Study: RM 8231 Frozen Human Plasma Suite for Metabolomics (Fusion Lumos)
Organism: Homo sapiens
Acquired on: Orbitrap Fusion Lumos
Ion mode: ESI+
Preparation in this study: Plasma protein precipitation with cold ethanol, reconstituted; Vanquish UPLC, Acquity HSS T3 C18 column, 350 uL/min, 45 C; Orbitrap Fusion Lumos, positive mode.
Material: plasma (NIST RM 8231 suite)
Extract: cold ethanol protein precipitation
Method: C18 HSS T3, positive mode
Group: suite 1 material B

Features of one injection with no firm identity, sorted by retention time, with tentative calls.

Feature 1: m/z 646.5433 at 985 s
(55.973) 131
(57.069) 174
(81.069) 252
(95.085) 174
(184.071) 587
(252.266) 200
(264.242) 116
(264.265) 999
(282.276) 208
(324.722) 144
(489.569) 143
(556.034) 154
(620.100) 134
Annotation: Fragments with one fitting formula: 95.085 C7H11+, 81.069 C6H9+, 57.069 C4H9+.

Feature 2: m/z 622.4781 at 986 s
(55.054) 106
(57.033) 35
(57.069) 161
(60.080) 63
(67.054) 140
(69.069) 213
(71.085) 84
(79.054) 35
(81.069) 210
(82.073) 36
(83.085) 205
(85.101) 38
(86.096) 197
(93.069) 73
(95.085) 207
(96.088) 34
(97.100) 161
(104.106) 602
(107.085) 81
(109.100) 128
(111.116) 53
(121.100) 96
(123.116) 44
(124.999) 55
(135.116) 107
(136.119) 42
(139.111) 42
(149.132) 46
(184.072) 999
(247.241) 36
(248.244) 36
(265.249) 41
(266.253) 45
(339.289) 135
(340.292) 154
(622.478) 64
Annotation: Fragments with one fitting formula: 135.116 C10H15+, 121.100 C9H13+, 111.116 C8H15+, 109.100 C8H13+, 107.085 C8H11+, 104.106 C5H14NO+, 97.100 C7H13+, 95.085 C7H11+, 93.069 C7H9+, 86.096 C5H12N+, 83.085 C6H11+, 81.069 C6H9+, 71.085 C5H11+, 69.069 C5H9+, 67.054 C5H7+, 60.080 C3H10N+, 57.069 C4H9+, 55.054 C4H7+. Formula candidates: C33H69NO7P+ 0.42.

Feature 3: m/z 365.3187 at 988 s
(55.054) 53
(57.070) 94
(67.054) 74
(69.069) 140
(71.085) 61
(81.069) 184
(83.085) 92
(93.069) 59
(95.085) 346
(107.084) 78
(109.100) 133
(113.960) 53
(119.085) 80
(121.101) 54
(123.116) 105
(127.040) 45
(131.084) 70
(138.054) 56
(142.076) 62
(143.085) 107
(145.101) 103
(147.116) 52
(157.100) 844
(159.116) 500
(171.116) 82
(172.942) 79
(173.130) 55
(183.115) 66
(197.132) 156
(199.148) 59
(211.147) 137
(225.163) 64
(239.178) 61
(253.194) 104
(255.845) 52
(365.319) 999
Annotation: Tentative composition C27H41+. Confidence 0.78.
Peak formulas, by exact mass: 365.319 precursor | 253.194 C19H25+ loss of C8H16 | 239.178 C18H23+ loss of C9H18 | 211.147 C16H19+ loss of C11H22 | 197.132 C15H17+ loss of C12H24 | 183.115 C14H15+ loss of C13H26 | 173.130 C13H17+ loss of C14H24 | 171.116 C13H15+ loss of C14H26 | 159.116 C12H15+ | 157.100 C12H13+ | 147.116 C11H15+ | 145.101 C11H13+ | 143.085 C11H11+ | 131.084 C10H11+ | 123.116 C9H15+ | 121.101 C9H13+ | 119.085 C9H11+ | 109.100 C8H13+ | 107.084 C8H11+ | 95.085 C7H11+ | 93.069 C7H9+ | 83.085 C6H11+ | 81.069 C6H9+ | 71.085 C5H11+ | 69.069 C5H9+ | 67.054 C5H7+ | 57.070 C4H9+ | 55.054 C4H7+

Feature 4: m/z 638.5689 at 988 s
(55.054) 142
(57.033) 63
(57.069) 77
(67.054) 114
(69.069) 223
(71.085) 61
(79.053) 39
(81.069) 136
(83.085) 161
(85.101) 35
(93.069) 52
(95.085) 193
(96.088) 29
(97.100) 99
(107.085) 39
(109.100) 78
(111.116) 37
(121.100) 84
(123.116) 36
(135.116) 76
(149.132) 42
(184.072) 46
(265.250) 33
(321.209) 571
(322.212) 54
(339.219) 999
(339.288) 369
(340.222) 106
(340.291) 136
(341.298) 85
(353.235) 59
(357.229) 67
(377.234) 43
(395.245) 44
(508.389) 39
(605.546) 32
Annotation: Tentative composition C39H76NO5+.

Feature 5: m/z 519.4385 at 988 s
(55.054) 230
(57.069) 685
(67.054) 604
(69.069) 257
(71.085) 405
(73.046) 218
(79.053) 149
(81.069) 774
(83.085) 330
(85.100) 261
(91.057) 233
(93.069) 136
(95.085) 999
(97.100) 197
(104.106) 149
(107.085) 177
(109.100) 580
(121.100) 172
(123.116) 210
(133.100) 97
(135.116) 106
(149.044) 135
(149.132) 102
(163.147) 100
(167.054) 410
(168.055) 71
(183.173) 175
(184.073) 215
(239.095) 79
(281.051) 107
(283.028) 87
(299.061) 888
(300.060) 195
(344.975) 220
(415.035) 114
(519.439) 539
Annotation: Fragments with one fitting formula: 168.055 C10H6N3+, 163.147 C12H19+, 149.132 C11H17+, 135.116 C10H15+, 133.100 C10H13+, 123.116 C9H15+, 121.100 C9H13+, 109.100 C8H13+, 107.085 C8H11+, 104.106 C5H14NO+, 97.100 C7H13+, 95.085 C7H11+, 93.069 C7H9+, 85.100 C6H13+, 83.085 C6H11+, 81.069 C6H9+, 79.053 C6H7+, 71.085 C5H11+, 69.069 C5H9+, 67.054 C5H7+, 57.069 C4H9+, 55.054 C4H7+.

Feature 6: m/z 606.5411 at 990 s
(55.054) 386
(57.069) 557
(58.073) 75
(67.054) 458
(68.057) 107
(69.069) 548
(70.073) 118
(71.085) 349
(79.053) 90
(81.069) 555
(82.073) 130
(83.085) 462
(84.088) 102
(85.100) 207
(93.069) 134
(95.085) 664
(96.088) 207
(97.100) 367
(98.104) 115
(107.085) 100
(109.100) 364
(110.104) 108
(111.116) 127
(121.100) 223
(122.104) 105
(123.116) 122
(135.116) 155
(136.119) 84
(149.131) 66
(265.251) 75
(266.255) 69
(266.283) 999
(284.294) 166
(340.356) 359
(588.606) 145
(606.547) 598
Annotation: Fragments with one fitting formula: 149.131 C11H17+, 135.116 C10H15+, 123.116 C9H15+, 121.100 C9H13+, 111.116 C8H15+, 109.100 C8H13+, 107.085 C8H11+, 97.100 C7H13+, 95.085 C7H11+, 93.069 C7H9+, 85.100 C6H13+, 83.085 C6H11+, 81.069 C6H9+, 79.053 C6H7+, 71.085 C5H11+, 69.069 C5H9+, 67.054 C5H7+, 57.069 C4H9+, 55.054 C4H7+. Formula candidates: C38H72NO4+ 0.24.

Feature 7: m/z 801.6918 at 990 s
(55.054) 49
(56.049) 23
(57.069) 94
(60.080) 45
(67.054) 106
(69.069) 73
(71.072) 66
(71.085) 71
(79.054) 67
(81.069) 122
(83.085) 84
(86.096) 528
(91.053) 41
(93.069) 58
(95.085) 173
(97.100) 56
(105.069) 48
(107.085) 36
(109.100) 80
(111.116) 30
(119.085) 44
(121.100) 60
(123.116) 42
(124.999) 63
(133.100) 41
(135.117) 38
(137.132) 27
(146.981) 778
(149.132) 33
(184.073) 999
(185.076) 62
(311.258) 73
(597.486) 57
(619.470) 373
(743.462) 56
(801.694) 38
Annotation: Fragments with one fitting formula: 121.100 C9H13+, 109.100 C8H13+, 97.100 C7H13+, 95.085 C7H11+, 93.069 C7H9+, 86.096 C5H12N+, 83.085 C6H11+, 81.069 C6H9+, 79.054 C6H7+, 71.085 C5H11+, 69.069 C5H9+, 67.054 C5H7+, 57.069 C4H9+.

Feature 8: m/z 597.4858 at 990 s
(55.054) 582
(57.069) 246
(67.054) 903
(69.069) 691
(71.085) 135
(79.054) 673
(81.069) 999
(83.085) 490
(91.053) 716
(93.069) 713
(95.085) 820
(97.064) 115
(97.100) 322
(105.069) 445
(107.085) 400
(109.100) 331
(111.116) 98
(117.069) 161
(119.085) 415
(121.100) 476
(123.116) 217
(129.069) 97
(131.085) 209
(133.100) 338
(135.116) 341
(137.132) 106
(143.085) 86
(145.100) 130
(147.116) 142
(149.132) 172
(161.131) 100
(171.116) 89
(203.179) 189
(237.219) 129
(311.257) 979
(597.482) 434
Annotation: Tentative composition C39H65O4+.
Peak formulas, by exact mass: 597.482 precursor | 237.219 C16H29O+ | 203.179 C15H23+ | 171.116 C13H15+ | 161.131 C12H17+ | 149.132 C11H17+ | 147.116 C11H15+ | 145.100 C11H13+ | 143.085 C11H11+ | 137.132 C10H17+ | 135.116 C10H15+ | 133.100 C10H13+ | 131.085 C10H11+ | 129.069 C10H9+ | 123.116 C9H15+ | 121.100 C9H13+ | 119.085 C9H11+ | 117.069 C9H9+ | 111.116 C8H15+ | 109.100 C8H13+ | 107.085 C8H11+ | 105.069 C8H9+ | 97.100 C7H13+ | 97.064 C6H9O+ | 95.085 C7H11+ | 93.069 C7H9+ | 91.053 C7H7+ | 83.085 C6H11+ | 81.069 C6H9+ | 79.054 C6H7+ | 71.085 C5H11+ | 69.069 C5H9+ | 67.054 C5H7+ | 57.069 C4H9+ | 55.054 C4H7+

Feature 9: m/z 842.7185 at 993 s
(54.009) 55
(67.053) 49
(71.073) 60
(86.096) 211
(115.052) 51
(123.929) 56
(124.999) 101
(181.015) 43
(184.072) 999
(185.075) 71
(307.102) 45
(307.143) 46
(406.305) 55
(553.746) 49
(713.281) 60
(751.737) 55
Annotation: Probably SM 44:2;O2, C49H97N2O6P, as [M+H]+. The selected precursor is its M+1 isotope peak. Confidence 0.78.

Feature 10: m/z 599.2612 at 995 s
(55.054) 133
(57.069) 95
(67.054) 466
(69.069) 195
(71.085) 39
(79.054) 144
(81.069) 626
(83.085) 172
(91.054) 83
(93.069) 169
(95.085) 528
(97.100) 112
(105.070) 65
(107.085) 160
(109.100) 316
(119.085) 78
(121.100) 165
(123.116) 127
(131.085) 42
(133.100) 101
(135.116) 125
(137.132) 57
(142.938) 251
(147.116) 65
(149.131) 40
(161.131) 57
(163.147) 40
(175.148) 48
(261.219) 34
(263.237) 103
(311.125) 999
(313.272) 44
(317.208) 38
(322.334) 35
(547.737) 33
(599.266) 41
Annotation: Formula candidates: C36H39O8+ 0.74. The first would be C36H38O8 as [M+H]+. Under C36H39O8+: fragments: 311.125 C19H19O4+, 175.148 C13H19+, 161.131 C12H17+, 149.131 C11H17+, 147.116 C11H15+, 137.132 C10H17+, 135.116 C10H15+, 133.100 C10H13+, 131.085 C10H11+, 123.116 C9H15+, 121.100 C9H13+, 119.085 C9H11+, 109.100 C8H13+, 107.085 C8H11+, 105.070 C8H9+, 97.100 C7H13+, 95.085 C7H11+, 93.069 C7H9+, 91.054 C7H7+, 83.085 C6H11+, 81.069 C6H9+, 79.054 C6H7+, 69.069 C5H9+, 67.054 C5H7+, 57.069 C4H9+, 55.054 C4H7+.

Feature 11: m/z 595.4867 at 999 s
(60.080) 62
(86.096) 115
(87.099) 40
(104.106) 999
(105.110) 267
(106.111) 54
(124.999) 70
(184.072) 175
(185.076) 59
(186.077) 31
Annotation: The ion is C32H69NO6P+. Likely class: Glycerophospholipids. The selected precursor is its M+1 isotope peak. Confidence 0.98.

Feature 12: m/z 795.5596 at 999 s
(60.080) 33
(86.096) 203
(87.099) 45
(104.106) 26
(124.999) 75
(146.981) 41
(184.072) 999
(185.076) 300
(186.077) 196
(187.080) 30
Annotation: Tentative composition C42H81N2NaO8P+. Another ion of the same compound would help confirm this. Confidence 0.84.
Peak formulas, by exact mass: 146.981 C2H5NaO4P+ | 86.096 C5H12N+

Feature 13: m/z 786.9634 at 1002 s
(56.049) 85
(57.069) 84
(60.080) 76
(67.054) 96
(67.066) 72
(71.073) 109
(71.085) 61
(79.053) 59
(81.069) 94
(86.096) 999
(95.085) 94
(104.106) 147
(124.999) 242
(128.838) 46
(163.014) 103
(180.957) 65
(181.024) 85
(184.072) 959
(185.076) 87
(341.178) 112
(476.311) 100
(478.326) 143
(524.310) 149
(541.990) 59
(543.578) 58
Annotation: Fragments with one fitting formula: 104.106 C5H14NO+, 95.085 C7H11+, 86.096 C5H12N+, 81.069 C6H9+, 79.053 C6H7+, 71.085 C5H11+, 67.054 C5H7+, 60.080 C3H10N+, 57.069 C4H9+, 56.049 C3H6N+.

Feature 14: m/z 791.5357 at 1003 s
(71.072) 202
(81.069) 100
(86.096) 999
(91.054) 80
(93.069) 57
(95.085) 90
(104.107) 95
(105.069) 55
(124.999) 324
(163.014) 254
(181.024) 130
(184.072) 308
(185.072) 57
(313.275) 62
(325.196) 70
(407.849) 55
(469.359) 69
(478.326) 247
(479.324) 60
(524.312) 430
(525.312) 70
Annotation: Fragments with one fitting formula: 105.069 C8H9+, 104.107 C5H14NO+, 95.085 C7H11+, 93.069 C7H9+, 91.054 C7H7+, 86.096 C5H12N+, 81.069 C6H9+.

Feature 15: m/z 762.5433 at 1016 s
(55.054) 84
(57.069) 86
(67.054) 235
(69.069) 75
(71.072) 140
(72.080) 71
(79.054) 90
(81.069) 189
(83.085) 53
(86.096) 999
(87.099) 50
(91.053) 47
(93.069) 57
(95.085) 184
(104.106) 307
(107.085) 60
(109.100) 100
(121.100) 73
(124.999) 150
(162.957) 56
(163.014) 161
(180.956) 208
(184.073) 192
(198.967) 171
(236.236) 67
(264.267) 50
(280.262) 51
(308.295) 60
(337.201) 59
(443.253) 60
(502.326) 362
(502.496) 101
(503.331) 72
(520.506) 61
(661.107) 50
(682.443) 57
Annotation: Fragments with one fitting formula: 121.100 C9H13+, 109.100 C8H13+, 107.085 C8H11+, 104.106 C5H14NO+, 95.085 C7H11+, 93.069 C7H9+, 86.096 C5H12N+, 83.085 C6H11+, 81.069 C6H9+, 79.054 C6H7+, 72.080 C4H10N+, 69.069 C5H9+, 67.054 C5H7+, 57.069 C4H9+, 55.054 C4H7+.

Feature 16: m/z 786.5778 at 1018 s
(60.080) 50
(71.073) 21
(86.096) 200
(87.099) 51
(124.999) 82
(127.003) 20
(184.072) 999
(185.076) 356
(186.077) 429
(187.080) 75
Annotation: Fragments with one fitting formula: 86.096 C5H12N+, 60.080 C3H10N+.
